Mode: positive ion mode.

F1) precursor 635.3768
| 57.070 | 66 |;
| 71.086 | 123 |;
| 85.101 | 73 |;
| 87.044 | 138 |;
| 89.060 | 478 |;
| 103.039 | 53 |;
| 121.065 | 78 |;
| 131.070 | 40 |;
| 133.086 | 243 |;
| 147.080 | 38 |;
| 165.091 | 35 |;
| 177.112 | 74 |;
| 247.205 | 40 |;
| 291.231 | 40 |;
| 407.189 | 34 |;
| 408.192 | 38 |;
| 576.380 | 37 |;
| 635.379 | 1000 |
Ion formula probably C33H56NaO10+. This ion alone may not settle the call. Elutes at 6.6 min.
Assigned peaks: 635.379 C33H56NaO10+ precursor; 407.189 C16H32NaO10+; 291.231 C19H31O2+; 247.205 C17H27O+; 177.112 C8H17O4+; 165.091 C10H13O2+; 147.080 C10H11O+; 131.070 C6H11O3+; 121.065 C8H9O+; 103.039 C4H7O3+; 89.060 C4H9O2+; 87.044 C4H7O2+; 85.101 C6H13+; 71.086 C5H11+; 57.070 C4H9+

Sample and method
Species: Homo sapiens
Mass spectrometer: Q Exactive
Study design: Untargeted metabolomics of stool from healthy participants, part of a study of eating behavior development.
Method: C18 RP-UHPLC, Q Exactive, positive mode
Clinical group: healthy
Extract: ethanol-water (9:1)
Material: stool
Project: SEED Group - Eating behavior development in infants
